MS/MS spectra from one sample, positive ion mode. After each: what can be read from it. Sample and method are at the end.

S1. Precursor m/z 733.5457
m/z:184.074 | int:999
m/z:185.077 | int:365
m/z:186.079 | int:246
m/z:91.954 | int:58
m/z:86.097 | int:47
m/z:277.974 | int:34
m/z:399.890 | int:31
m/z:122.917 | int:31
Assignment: Best ion formula, uncertain: C39H78N2O8P+. Another ion of the same compound would help confirm this. RT = 7.7 min Collision energy 27.5.
Peak formulas, by exact mass: 184.074 C5H15NO4P+; 86.097 C5H12N+

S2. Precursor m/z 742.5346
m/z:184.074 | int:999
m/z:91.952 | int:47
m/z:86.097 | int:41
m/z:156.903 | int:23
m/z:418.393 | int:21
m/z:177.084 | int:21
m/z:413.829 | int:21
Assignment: Best ion formula, uncertain: C41H77NO8P+. RT = 7.5 min Collision energy 27.5.
Peak formulas, by exact mass: 184.074 C5H15NO4P+; 86.097 C5H12N+

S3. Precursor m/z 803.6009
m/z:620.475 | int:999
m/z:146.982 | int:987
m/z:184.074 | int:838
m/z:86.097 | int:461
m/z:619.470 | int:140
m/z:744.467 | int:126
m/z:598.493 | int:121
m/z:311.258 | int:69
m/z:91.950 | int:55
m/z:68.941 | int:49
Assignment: Best ion formula, uncertain: C47H84N2O6P+. The spectrum may be mixed. RT = 7.6 min Collision energy 27.5.

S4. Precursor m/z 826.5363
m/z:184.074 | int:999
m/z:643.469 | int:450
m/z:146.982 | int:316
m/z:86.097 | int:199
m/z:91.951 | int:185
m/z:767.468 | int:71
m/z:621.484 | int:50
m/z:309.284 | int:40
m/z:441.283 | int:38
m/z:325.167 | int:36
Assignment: Best ion formula, uncertain: C46H78NNaO8P+. Class: Glycerophospholipids. RT = 7.7 min Collision energy 27.5.
Peak formulas, by exact mass: 767.468 C43H69NaO8P+ (C3H9N lost); 146.982 C2H5NaO4P+; 86.097 C5H12N+

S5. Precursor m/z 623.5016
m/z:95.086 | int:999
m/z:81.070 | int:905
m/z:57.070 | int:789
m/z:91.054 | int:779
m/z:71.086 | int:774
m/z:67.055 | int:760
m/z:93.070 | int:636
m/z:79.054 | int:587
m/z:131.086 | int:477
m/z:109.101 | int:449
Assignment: Best ion formula, uncertain: C41H67O4+. RT = 7.6 min Collision energy 27.5.
Peak formulas, by exact mass: 131.086 C10H11+; 109.101 C8H13+; 95.086 C7H11+; 93.070 C7H9+; 91.054 C7H7+; 81.070 C6H9+; 79.054 C6H7+; 71.086 C5H11+; 67.055 C5H7+; 57.070 C4H9+

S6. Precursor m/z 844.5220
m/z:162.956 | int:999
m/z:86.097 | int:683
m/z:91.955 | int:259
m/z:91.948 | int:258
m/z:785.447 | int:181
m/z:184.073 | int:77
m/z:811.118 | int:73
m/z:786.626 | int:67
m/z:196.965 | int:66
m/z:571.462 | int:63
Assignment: A weak lead: PC 38:6, C46H80NO8P, [M+K]+. Another ion of the same compound would help confirm this. RT = 7.7 min Collision energy 27.5.
Peak formulas, by exact mass: 785.447 C43H71KO8P+ (C3H9N lost); 162.956 C2H5KO4P+; 86.097 C5H12N+

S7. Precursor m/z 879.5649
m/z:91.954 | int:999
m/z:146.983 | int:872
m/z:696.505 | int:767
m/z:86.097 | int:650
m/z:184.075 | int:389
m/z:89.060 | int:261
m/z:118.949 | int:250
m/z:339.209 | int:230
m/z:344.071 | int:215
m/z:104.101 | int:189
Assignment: Best ion formula, uncertain: C50H82NNaO8P+. What was isolated is the M+1 isotope of that ion. RT = 7.7 min Collision energy 27.5.

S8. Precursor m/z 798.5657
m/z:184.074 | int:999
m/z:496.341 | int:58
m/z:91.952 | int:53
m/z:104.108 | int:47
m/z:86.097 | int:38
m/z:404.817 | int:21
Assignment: Ion C44H81NO9P+, likely [M+H]+ of C44H80NO9P; structure open. RT = 7.7 min Collision energy 27.5.
Peak formulas, by exact mass: 496.341 C24H51NO7P+; 184.074 C5H15NO4P+; 104.108 C5H14NO+

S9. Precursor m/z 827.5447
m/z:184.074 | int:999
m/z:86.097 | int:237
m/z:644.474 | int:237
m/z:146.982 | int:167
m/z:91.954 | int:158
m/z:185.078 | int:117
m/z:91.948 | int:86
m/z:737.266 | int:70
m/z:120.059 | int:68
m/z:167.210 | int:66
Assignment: Best ion formula, uncertain: C46H78NNaO8P+. What was isolated is the M+1 isotope of that ion. RT = 7.8 min Collision energy 27.5.

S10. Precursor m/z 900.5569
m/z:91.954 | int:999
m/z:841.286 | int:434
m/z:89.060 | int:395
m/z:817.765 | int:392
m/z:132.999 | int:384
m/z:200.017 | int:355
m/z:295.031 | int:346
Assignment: Best ion formula, uncertain: C47H83NO13P+. Another ion of the same compound would help confirm this. Much of the strong signal is not assigned to this ion. RT = 7.5 min Collision energy 27.5.

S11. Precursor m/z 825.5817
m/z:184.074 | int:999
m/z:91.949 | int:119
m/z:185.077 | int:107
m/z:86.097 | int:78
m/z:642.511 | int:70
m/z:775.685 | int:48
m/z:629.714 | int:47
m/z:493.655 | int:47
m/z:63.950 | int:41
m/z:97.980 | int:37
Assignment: Likely the lipid PC 38:5;O (C46H82NO9P, [M+H]+). What was isolated is the M+1 isotope of that ion. RT = 7.5 min Collision energy 27.5.

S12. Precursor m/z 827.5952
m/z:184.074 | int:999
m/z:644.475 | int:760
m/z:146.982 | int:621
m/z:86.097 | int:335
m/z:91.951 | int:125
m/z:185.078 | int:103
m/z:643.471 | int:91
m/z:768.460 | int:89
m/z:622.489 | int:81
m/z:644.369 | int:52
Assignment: Best ion formula, uncertain: C46H85NO9P+. What was isolated is the M+1 isotope of that ion. The spectrum may be mixed. RT = 7.6 min Collision energy 27.5.

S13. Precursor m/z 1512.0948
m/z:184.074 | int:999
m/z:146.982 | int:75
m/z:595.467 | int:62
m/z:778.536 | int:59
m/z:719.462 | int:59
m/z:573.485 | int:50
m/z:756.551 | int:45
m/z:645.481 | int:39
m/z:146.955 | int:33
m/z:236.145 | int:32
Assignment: Likely the lipid PC 34:3 (C42H78NO8P, [2M+H]+). Another ion of the same compound would help confirm this. RT = 7.7 min Collision energy 27.5.
Peak formulas, by exact mass: 184.074 C5H15NO4P+

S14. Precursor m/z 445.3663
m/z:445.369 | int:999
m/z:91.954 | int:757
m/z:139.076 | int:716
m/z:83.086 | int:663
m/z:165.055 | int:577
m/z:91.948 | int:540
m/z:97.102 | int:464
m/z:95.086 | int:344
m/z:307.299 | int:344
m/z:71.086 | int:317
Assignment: Best ion formula, uncertain: C29H49O3+. This spectrum alone may not be enough to confirm it. RT = 7.5 min Collision energy 27.5.
Peak formulas, by exact mass: 445.369 C29H49O3+ precursor; 307.299 C21H39O+; 165.055 C9H9O3+; 139.076 C8H11O2+; 97.102 C7H13+; 95.086 C7H11+; 83.086 C6H11+; 71.086 C5H11+

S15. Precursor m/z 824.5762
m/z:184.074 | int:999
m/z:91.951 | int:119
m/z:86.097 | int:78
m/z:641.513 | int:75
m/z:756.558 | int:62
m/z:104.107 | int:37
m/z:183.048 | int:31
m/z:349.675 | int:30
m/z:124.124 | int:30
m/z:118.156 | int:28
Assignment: Likely the lipid PC 38:5;O (C46H82NO9P, [M+H]+). A better scan would help confirm this. RT = 7.8 min Collision energy 27.5.
Peak formulas, by exact mass: 756.558 C42H79NO8P+ (C4H4O lost); 184.074 C5H15NO4P+; 86.097 C5H12N+

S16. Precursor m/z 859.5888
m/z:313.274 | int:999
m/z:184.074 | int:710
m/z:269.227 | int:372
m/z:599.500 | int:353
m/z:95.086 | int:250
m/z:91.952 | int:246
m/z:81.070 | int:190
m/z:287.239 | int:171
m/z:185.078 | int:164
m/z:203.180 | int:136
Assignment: Small ions: 95.086 C7H11+, 81.070 C6H9+. The spectrum may be mixed. RT = 7.8 min Collision energy 27.5.

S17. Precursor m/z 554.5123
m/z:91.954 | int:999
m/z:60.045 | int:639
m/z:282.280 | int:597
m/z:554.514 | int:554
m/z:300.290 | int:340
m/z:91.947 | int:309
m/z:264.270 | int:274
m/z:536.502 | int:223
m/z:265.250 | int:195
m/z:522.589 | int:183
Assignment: Best ion formula, uncertain: C34H68NO4+. RT = 7.9 min Collision energy 27.5.

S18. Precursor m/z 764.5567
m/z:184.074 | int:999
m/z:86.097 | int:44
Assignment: Ion C44H79NO7P+, likely [M+H]+ of C44H78NO7P; structure open. RT = 7.9 min Collision energy 27.5.
Peak formulas, by exact mass: 184.074 C5H15NO4P+; 86.097 C5H12N+

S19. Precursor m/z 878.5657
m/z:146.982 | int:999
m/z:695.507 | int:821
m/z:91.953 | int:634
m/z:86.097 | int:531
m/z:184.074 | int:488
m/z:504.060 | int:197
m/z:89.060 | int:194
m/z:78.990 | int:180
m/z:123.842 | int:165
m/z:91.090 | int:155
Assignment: Ion C50H82NNaO8P+, likely [M+Na]+ of C50H82NO8P; structure open. Class: Glycerophospholipids. RT = 7.6 min Collision energy 27.5.
Peak formulas, by exact mass: 146.982 C2H5NaO4P+; 86.097 C5H12N+

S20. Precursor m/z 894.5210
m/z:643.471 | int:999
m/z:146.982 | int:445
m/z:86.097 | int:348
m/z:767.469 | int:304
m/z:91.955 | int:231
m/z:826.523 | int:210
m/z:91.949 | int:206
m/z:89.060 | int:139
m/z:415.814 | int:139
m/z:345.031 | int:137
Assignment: Small ions: 89.060 C4H9O2+, 86.097 C5H12N+. Possible markers: 86.097 (leucine or isoleucine immonium). RT = 7.6 min Collision energy 27.5.

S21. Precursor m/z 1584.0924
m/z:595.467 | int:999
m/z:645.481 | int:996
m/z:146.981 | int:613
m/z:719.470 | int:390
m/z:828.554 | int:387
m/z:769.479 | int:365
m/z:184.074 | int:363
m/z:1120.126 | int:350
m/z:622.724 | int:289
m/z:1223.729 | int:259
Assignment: Best ion formula, uncertain: C90H157N2O16P2+. Another ion of the same compound would help confirm this. Much of the strong signal is not assigned to this ion. RT = 7.9 min Collision energy 27.5.

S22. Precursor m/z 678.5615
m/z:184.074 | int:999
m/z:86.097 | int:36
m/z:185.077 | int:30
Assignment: Likely the lipid SM 32:0;O2 (C37H77N2O6P, [M+H]+). What was isolated is the M+1 isotope of that ion. The spectrum may be mixed. RT = 7.6 min Collision energy 27.5.

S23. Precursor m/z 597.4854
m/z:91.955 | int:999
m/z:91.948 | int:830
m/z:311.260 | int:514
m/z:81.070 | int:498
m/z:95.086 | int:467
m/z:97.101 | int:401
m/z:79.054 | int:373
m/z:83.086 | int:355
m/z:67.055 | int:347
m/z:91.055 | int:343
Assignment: Small ions: 97.101 C7H13+, 95.086 C7H11+, 91.055 C7H7+, 83.086 C6H11+, 81.070 C6H9+, 79.054 C6H7+, 67.055 C5H7+. Possible markers: 91.055 (benzyl or tropylium). RT = 7.7 min Collision energy 27.5.

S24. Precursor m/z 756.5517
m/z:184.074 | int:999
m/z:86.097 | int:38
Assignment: Ion C42H79NO8P+, likely [M+H]+ of C42H78NO8P; structure open. RT = 7.6 min Collision energy 27.5.
Peak formulas, by exact mass: 184.074 C5H15NO4P+

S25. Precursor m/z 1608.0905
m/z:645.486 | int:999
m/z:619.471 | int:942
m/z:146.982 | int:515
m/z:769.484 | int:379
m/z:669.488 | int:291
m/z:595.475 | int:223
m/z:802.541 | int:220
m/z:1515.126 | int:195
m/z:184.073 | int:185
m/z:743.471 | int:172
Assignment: Best ion formula, uncertain: C92H157N2O16P2+. Another ion of the same compound would help confirm this. Much of the strong signal is not assigned to this ion. RT = 7.7 min Collision energy 27.5.

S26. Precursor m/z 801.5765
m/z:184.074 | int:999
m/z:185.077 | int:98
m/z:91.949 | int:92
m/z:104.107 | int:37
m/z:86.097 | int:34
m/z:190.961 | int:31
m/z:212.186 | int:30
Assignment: A weak lead: PC 36:3;O, C44H82NO9P, [M+H]+. What was isolated is the M+1 isotope of that ion. RT = 7.8 min Collision energy 27.5.

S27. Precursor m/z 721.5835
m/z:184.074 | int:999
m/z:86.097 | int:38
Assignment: Likely the lipid SM 34:0;O3 (C39H81N2O7P, [M+H]+). A better scan would help confirm this. RT = 7.7 min Collision energy 27.5.
Peak formulas, by exact mass: 184.074 C5H15NO4P+

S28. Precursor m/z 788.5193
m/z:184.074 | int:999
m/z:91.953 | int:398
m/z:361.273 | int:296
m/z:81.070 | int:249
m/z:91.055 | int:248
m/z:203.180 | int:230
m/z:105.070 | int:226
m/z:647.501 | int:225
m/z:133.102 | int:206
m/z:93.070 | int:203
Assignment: Best ion formula, uncertain: C45H75NO8P+. RT = 7.8 min Collision energy 27.5.
Peak formulas, by exact mass: 361.273 C23H37O3+; 203.180 C15H23+; 184.074 C5H15NO4P+; 133.102 C10H13+; 105.070 C8H9+; 93.070 C7H9+; 91.055 C7H7+; 81.070 C6H9+

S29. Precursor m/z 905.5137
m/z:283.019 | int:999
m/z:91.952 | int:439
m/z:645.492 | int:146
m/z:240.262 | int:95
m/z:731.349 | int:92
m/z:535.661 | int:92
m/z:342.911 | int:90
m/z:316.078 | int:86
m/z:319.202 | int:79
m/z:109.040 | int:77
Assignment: A weak lead: PI 38:6, C47H79O13P, [M+Na]+. A better scan would help confirm this. RT = 7.6 min Collision energy 27.5.
Peak formulas, by exact mass: 731.349 C37H57NaO11P+; 283.019 C6H13NaO9P+

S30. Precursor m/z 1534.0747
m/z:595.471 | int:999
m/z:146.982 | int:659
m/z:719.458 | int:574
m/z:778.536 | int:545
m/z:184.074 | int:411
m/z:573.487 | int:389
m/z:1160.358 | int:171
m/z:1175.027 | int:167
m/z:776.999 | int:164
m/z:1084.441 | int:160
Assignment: Ion formula C84H156N2NaO16P2+; adduct and structure open. Another ion of the same compound would help confirm this. Much of the strong signal is not assigned to this ion. RT = 7.7 min Collision energy 27.5.

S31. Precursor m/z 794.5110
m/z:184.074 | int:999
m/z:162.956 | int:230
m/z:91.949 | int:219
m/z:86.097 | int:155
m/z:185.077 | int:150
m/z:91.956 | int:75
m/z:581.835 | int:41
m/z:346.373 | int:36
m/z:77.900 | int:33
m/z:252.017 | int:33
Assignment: Likely the lipid PC 34:3 (C42H78NO8P, [M+K]+). Another ion of the same compound would help confirm this. RT = 7.8 min Collision energy 27.5.
Peak formulas, by exact mass: 162.956 C2H5KO4P+; 86.097 C5H12N+

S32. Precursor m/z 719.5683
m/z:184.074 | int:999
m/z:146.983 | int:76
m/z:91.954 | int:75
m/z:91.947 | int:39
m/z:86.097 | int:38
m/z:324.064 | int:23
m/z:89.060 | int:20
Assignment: Ion C39H80N2O7P+, likely [M+NH4]+ of C39H76NO7P; structure open. RT = 7.6 min Collision energy 27.5.
Peak formulas, by exact mass: 184.074 C5H15NO4P+

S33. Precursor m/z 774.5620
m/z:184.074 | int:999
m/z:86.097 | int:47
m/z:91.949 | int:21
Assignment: Likely the lipid PC 34:2;O (C42H80NO9P, [M+H]+). RT = 7.6 min Collision energy 27.5.
Peak formulas, by exact mass: 184.074 C5H15NO4P+; 86.097 C5H12N+

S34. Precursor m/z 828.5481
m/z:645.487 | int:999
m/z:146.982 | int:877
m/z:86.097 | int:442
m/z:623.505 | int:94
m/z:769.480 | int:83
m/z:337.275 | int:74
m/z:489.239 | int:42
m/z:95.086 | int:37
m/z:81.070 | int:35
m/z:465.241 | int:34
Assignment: Ion C46H80NNaO8P+, likely [M+Na]+ of C46H80NO8P; structure open. RT = 7.7 min Collision energy 27.5.
Peak formulas, by exact mass: 769.480 C43H71NaO8P+ (C3H9N lost); 146.982 C2H5NaO4P+; 86.097 C5H12N+

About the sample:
Organism: Mus musculus
Instrument: Thermo Q Exactive Orbitrap
Sample metadata: medium: linoleic acid-enriched diet; treatment: dimethyl fumarate; material: blood plasma; chromatography: Reversed phase; Thermo Acclaim C30 (150 x 2.1mm,3um); diet: LA; sample source: Plasma
Project: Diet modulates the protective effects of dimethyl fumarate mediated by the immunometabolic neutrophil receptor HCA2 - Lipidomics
